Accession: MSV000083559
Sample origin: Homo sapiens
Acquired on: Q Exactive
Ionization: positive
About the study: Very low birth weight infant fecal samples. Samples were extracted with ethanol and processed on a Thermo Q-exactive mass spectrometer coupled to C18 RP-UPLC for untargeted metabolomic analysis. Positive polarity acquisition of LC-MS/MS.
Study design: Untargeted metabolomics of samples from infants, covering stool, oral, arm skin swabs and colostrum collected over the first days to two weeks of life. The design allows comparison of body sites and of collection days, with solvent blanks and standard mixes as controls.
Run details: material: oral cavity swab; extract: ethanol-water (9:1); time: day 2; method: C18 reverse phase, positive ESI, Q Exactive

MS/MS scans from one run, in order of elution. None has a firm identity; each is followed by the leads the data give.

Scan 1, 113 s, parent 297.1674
below 25%:
71.050 [C4H7O+] / 79.054 [C6H7+] / 85.065 [C5H9O+] / 87.044 [C4H7O2+] / 93.070 [C7H9+] / 95.049 [C6H7O+] / 99.044 [C5H7O2+] / 107.085 [C8H11+] / 109.065 [C7H9O+] / 123.080 [C8H11O+] / 125.060 [C7H9O2+] / 169.050 / 170.057 / 181.049 / 223.095 [C10H16NaO4+ (loss of C4H10O)] / 279.123 / 279.154
above 25% of base peak:
297.166 [precursor]
-> Tentative composition C14H26NaO5+.

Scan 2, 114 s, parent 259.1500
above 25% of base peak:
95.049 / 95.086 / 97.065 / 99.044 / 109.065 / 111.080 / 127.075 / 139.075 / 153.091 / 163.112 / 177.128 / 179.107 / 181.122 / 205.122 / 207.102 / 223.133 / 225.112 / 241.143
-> Low-mass fragments fit 95.086 C7H11+.

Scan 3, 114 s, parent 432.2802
below 25%:
73.065 / 87.044 [C4H7O2+] / 90.063 / 131.070 / 134.089 / 175.096 / 177.112 [C8H17O4+ (piece *CCOCCOCCOCCO)] / 178.116 / 221.139 / 283.175 / 327.201 / 371.228 / 415.254 [C18H39O10+ (loss of NH3)] / 416.257
above 25% of base peak:
89.060 [C4H9O2+ (piece *CCOCCO)] / 133.086 [C6H13O3+ (piece *CCOCCOCCO)]
-> Likely Nonaethylene glycol, OCCOCCOCCOCCOCCOCCOCCOCCOCCO (C18H38O10, [M+NH4]+). Likely class: Organooxygen compounds.
Ranked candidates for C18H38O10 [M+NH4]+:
- Nonaethylene glycol, OCCOCCOCCOCCOCCOCCOCCOCCOCCO: 0.88
- other: 0.12

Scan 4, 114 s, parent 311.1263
below 25%:
95.049 / 99.044 / 123.080 / 183.081 / 199.076 / 212.079 / 225.091 [C15H13O2+ (loss of C4H6O2)] / 235.075 / 237.091 / 249.091 / 251.106 [C17H15O2+ (loss of C2H4O2)] / 253.086 [C16H13O3+ (loss of C3H6O)] / 254.089 / 257.096 [C19H13O+ (loss of 3 H2O)] / 269.117 [C17H17O3+ (loss of C2H2O)] / 275.106 [C19H15O2+ (loss of 2 H2O)] / 293.114
above 25% of base peak:
211.075 [C14H11O2+]
-> Tentative composition C19H19O4+. A better scan would help confirm this.

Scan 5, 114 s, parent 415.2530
below 25%:
73.029 / 81.070 [C6H9+] / 84.081 / 87.044 [C4H7O2+] / 90.063 / 99.044 [C5H7O2+] / 102.091 / 107.070 / 123.117 [C9H15+] / 134.089 / 159.065 [C7H11O4+] / 177.112 [C8H17O4+ (piece *CCOCCOCCOCCO)] / 202.107 / 219.102 / 249.112
above 25% of base peak:
89.060 [C4H9O2+ (piece *CCOCCO)] / 133.086 [C6H13O3+ (piece *CCOCCOCCO)] / 216.123
-> Likely Nonaethylene glycol, OCCOCCOCCOCCOCCOCCOCCOCCOCCO (C18H38O10, [M+H]+).
Ranked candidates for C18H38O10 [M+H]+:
- Nonaethylene glycol, OCCOCCOCCOCCOCCOCCOCCOCCOCCO: 0.86
- other: 0.14

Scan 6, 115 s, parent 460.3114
below 25%:
87.044 [C4H7O2+] / 90.063 / 103.039 [C4H7O3+] / 127.039 / 131.070 / 134.089 / 147.065 / 149.060 / 177.113 [C8H17O4+] / 191.091 / 205.047 / 221.138 [C10H21O5+] / 283.176 / 415.254 [C18H39O10+ (loss of C2H7N)] / 416.258 / 460.312 [precursor]
above 25% of base peak:
89.060 [C4H9O2+] / 133.086 [C6H13O3+]
-> [M+NH4]+ of C20H42O10; best candidate, uncertain: PEG-10EO, CCOCCOCCOCCOCCOCCOCCOCCOCCOCCO. Likely class: Organooxygen compounds.
Ranked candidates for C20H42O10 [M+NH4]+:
- PEG-10EO, CCOCCOCCOCCOCCOCCOCCOCCOCCOCCO: 0.54
- other: 0.46

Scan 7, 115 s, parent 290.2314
below 25%:
119.086 [C9H11+] / 123.080 [C8H11O+] / 133.101 [C10H13+] / 169.086 / 173.132 [C13H17+] / 191.143 [C13H19O+ (loss of C2H13NO3)]
above 25% of base peak:
99.044 [C5H7O2+] / 109.101 [C8H13+] / 125.060 [C7H9O2+] / 127.075 [C7H11O2+] / 153.091 [C9H13O2+] / 154.123 [C9H16NO+] / 195.102 / 209.118 / 209.154 [C13H21O2+ (loss of C2H11NO2)] / 237.112 / 246.170 [C12H24NO4+ (loss of C3H8)] / 255.123
-> Tentative composition C15H32NO4+.

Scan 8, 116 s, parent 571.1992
below 25%:
151.039 [C8H7O3+] / 167.070 [C9H11O3+] / 175.037 / 181.085 / 182.053 / 189.091 [C12H13O2+] / 193.086 / 195.099 / 199.060 [C9H11O5+] / 209.082 [C11H13O4+] / 220.105 / 283.151 / 325.092 / 339.179 / 357.118 [C16H21O9+]
above 25% of base peak:
181.050 [C9H9O4+] / 219.102 [C13H15O3+] / 571.200 [precursor]
-> C26H35O14+; most likely C26H34O14 as [M+H]+. No structure assigned.

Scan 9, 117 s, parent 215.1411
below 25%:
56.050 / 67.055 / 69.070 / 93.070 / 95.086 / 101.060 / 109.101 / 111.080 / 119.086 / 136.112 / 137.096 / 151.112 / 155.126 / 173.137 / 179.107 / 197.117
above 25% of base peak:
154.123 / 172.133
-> Low-mass fragments fit 119.086 C9H11+, 109.101 C8H13+, 95.086 C7H11+, 69.070 C5H9+, 67.055 C5H7+, 56.050 C3H6N+.

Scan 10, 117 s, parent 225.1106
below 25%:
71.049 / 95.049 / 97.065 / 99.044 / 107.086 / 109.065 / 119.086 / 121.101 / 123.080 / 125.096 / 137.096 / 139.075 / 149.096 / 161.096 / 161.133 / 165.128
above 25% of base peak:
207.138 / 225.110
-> Low-mass fragments fit 121.101 C9H13+, 119.086 C9H11+, 107.086 C8H11+.

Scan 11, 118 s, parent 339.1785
below 25%:
81.070 [C6H9+] / 85.065 [C5H9O+] / 87.044 [C4H7O2+] / 95.049 [C6H7O+] / 95.086 [C7H11+] / 99.044 [C5H7O2+] / 107.086 [C8H11+] / 109.065 [C7H9O+] / 125.096 [C8H13O+] / 135.080 [C9H11O+] / 149.096 [C10H13O+] / 151.076 [C9H11O2+] / 167.107 [C10H15O2+] / 215.059 / 305.160 / 321.131 / 321.168 [C18H25O5+ (loss of H2O)]
above 25% of base peak:
339.178 [precursor]
-> Tentative composition C18H27O6+. A better scan would help confirm this.

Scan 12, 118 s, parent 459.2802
below 25%:
73.029 / 87.044 [C4H7O2+] / 90.063 / 99.044 [C5H7O2+] / 103.039 / 107.070 / 117.055 / 131.070 / 134.089 / 161.081 / 177.112 [C8H17O4+ (piece *CCOCCOCCOCCO)] / 246.134 / 447.350
above 25% of base peak:
89.060 [C4H9O2+ (piece *CCOCCO)] / 133.086 [C6H13O3+ (piece *CCOCCOCCO)]
-> Likely decaethylene glycol, OCCOCCOCCOCCOCCOCCOCCOCCOCCOCCO (C20H42O11, [M+H]+). Likely class: Organooxygen compounds.
Ranked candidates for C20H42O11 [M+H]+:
- decaethylene glycol, OCCOCCOCCOCCOCCOCCOCCOCCOCCOCCO: 0.77
- other: 0.23

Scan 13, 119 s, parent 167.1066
below 25%:
79.054 [C6H7+ (loss of C4H8O2)] / 81.070 [C6H9+ (loss of C4H6O2)] / 93.070 [C7H9+ (loss of C3H6O2)] / 95.086 [C7H11+ (loss of C3H4O2)] / 102.970 / 105.034 [C7H5O+ (loss of C3H10O)] / 120.981 / 123.080 [C8H11O+ (loss of C2H4O)] / 125.096 [C8H13O+ (loss of C2H2O)] / 131.085 [C10H11+ (loss of 2 H2O)] / 143.997 / 149.096 [C10H13O+ (loss of H2O)] / 167.107 [precursor]
above 25% of base peak:
84.960 / 85.065 [C5H9O+ (loss of C5H6O)] / 107.086 [C8H11+ (loss of C2H4O2)] / 109.065 [C7H9O+ (loss of C3H6O)] / 121.101 [C9H13+ (loss of CH2O2)]
-> C10H15O2+; most likely C10H14O2 as [M+H]+. No structure assigned.

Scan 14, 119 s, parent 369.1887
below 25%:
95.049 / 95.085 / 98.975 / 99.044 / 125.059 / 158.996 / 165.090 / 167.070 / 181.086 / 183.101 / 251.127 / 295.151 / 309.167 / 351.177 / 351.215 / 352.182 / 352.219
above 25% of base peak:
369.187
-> Losses from the precursor: H2O to 351.177, C2H4O2 to 309.167. Low-mass fragments fit 95.085 C7H11+.

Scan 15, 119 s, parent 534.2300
below 25%:
85.065 [C5H9O+] / 87.044 [C4H7O2+] / 89.060 [C4H9O2+] / 129.055 [C6H9O3+] / 133.086 [C6H13O3+] / 147.044 [C9H7O2+] / 149.059 [C9H9O2+] / 161.060 [C10H9O2+] / 167.071 [C9H11O3+] / 193.086 [C11H13O3+] / 267.157 / 285.112 [C17H17O4+] / 291.121 / 297.112 [C18H17O4+] / 315.121 [C18H19O5+]
above 25% of base peak:
137.060 [C8H9O2+] / 181.050 [C9H9O4+] / 271.096 [C16H15O4+]
-> C27H36NO10+; most likely C27H32O10 as [M+NH4]+. No structure assigned.
Ranked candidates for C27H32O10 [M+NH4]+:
- COc1cc(C(O)C(CO)Oc2ccc(C(O)C(CO)c3ccc(O)c(OC)c3)cc2OC)ccc1O: 0.17
- other: 0.83

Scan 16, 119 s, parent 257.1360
below 25%:
95.049 [C6H7O+] / 95.086 [C7H11+] / 97.065 [C6H9O+] / 99.044 [C5H7O2+] / 117.055 [C5H9O3+] / 121.101 [C9H13+] / 123.080 [C8H11O+] / 141.091 [C8H13O2+] / 153.091 [C9H13O2+] / 163.112 [C11H15O+ (loss of H7NaO4)] / 179.107 [C11H15O2+ (loss of H7NaO3)] / 181.086 / 221.081 / 221.117 / 221.153 / 239.128
above 25% of base peak:
111.080 [C7H11O+] / 257.136 [precursor]
-> C11H22NaO5+; most likely C11H22O5 as [M+Na]+. No structure assigned. This ion alone may not settle the call.

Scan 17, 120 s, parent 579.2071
below 25%:
95.049 [C6H7O+] / 113.059 [C6H9O2+] / 131.070 [C6H11O3+] / 133.086 [C6H13O3+] / 168.074 / 173.060 [C11H9O2+] / 205.086 [C12H13O3+] / 233.081 [C13H13O4+] / 235.097 [C13H15O4+] / 267.156 / 335.147 / 387.143 [C21H23O7+] / 417.155 [C22H25O8+] / 579.206 [precursor]
above 25% of base peak:
87.044 [C4H7O2+] / 89.060 [C4H9O2+] / 167.070 [C9H11O3+] / 181.050 [C9H9O4+]
-> Tentative composition C28H35O13+.

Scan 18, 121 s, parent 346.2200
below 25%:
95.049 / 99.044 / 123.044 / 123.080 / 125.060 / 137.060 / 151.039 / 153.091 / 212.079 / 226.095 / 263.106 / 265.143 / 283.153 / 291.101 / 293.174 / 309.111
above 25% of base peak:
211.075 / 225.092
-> Tentative composition C17H32NO6+. A better scan would help confirm this. Some main peaks are unassigned, so the spectrum may be mixed.

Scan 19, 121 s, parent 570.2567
below 25%:
159.081 / 174.067 / 179.070 / 181.050 / 189.091 [C12H13O2+] / 190.094 / 191.106 / 201.091 / 220.105 / 249.112 / 267.156
above 25% of base peak:
219.102 [C13H15O3+]
-> Tentatively 5'-Methoxyisolariciresinol 3alpha-O-beta-glucopyranoside, COc1cc2c(cc1O)C(c1cc(OC)c(O)c(OC)c1)C(COC1OC(CO)C(O)C(O)C1O)C(CO)C2 or a related isomer (C27H36O12, [M+NH4]+). Likely class: Lignan glycosides.
Ranked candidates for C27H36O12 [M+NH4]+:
- 5'-Methoxyisolariciresinol 3alpha-O-beta-glucopyranoside, COc1cc2c(cc1O)C(c1cc(OC)c(O)c(OC)c1)C(COC1OC(CO)C(O)C(O)C1O)C(CO)C2: 0.18
- Lyoniside, COc1cc(C2c3c(cc(OC)c(O)c3OC)CC(CO)C2COC2OCC(O)C(O)C2O)cc(OC)c1O: 0.13
- other: 0.69

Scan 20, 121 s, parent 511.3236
below 25%:
71.049 [C4H7O+] / 85.029 [C4H5O2+] / 93.070 / 97.028 [C5H5O2+] / 123.117 [C9H15+] / 127.039 [C6H7O3+] / 135.117 [C10H15+] / 145.050 [C6H9O4+] / 151.112 [C10H15O+] / 211.075 [C14H11O2+] / 237.091 / 253.086 / 268.160 / 277.122 / 295.132 / 313.142
above 25% of base peak:
153.127 [C10H17O+] / 267.156 [C13H24NaO4+]
-> Tentative composition C26H48NaO8+. A better scan would help confirm this.

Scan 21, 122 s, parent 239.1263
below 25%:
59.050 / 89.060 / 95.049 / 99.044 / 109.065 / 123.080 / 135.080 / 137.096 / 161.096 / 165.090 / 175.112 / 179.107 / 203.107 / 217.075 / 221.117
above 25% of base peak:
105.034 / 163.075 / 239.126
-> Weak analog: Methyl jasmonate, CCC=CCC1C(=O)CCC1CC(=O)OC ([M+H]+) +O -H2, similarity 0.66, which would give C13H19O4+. Candidate ion formulas, none certain: C13H19O4+, score 0.84. The first would be C13H18O4 as [M+H]+. Assuming C13H19O4+: assigned ions: 221.117 C13H17O3+, 203.107 C13H15O2+, 179.107 C11H15O2+, 175.112 C12H15O+, 163.075 C10H11O2+, 161.096 C11H13O+, 137.096 C9H13O+, 135.080 C9H11O+, 123.080 C8H11O+, 109.065 C7H9O+, 105.034 C7H5O+, 99.044 C5H7O2+, 95.049 C6H7O+, 89.060 C4H9O2+, 59.050 C3H7O+.

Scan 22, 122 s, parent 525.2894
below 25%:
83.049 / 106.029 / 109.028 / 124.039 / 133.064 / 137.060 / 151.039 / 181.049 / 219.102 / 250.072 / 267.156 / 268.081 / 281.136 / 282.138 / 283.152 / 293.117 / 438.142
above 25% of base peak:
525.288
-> Tentative composition C24H45O12+. A better scan would help confirm this.

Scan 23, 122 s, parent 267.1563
below 25%:
99.044 [C5H7O2+] / 121.101 [C9H13+] / 123.081 [C8H11O+] / 125.060 [C7H9O2+] / 131.085 [C10H11+] / 145.101 [C11H13+] / 149.096 [C10H13O+] / 159.081 / 161.096 [C11H13O+] / 171.117 [C13H15+ (loss of H9NaO4)] / 189.127 [C13H17O+ (loss of H7NaO3)] / 191.106 / 207.100 [C10H16NaO3+ (loss of C3H8O)] / 209.115 [C10H18NaO3+ (loss of C3H6O)] / 231.139 / 249.112 / 249.147 [C13H22NaO3+ (loss of H2O)]
above 25% of base peak:
267.156 [precursor]
-> Tentative composition C13H24NaO4+. A better scan would help confirm this.

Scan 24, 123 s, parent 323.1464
below 25%:
59.050 [C3H7O+] / 89.060 [C4H9O2+] / 95.049 [C6H7O+] / 97.065 [C6H9O+] / 99.044 [C5H7O2+] / 107.086 [C8H11+] / 109.065 [C7H9O+] / 123.042 [C5H8NaO2+] / 123.080 [C8H11O+] / 125.096 [C8H13O+] / 135.080 [C9H11O+] / 149.096 [C10H13O+] / 159.065 [C7H11O4+] / 173.036 / 181.122 [C11H17O2+] / 258.083 / 305.136 [C15H22NaO5+ (loss of H2O)]
above 25% of base peak:
323.147 [precursor]
-> C15H24NaO6+; most likely C15H24O6 as [M+Na]+. No structure assigned.

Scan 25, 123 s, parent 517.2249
below 25%:
87.044 [C4H7O2+] / 89.060 [C4H9O2+] / 93.070 [C7H9+] / 95.086 [C7H11+] / 103.039 [C4H7O3+] / 113.096 [C7H13O+] / 133.086 [C6H13O3+] / 151.039 [C8H7O3+] / 155.107 [C9H15O2+] / 167.070 [C9H11O3+] / 181.049 [C9H9O4+] / 211.076 [C14H11O2+] / 249.112 [C14H17O4+] / 351.144 / 355.173 [C16H28NaO7+] / 365.105 [C12H22NaO11+] / 366.109
above 25% of base peak:
517.225 [precursor]
-> C22H38NaO12+; most likely C22H38O12 as [M+Na]+. No structure assigned.
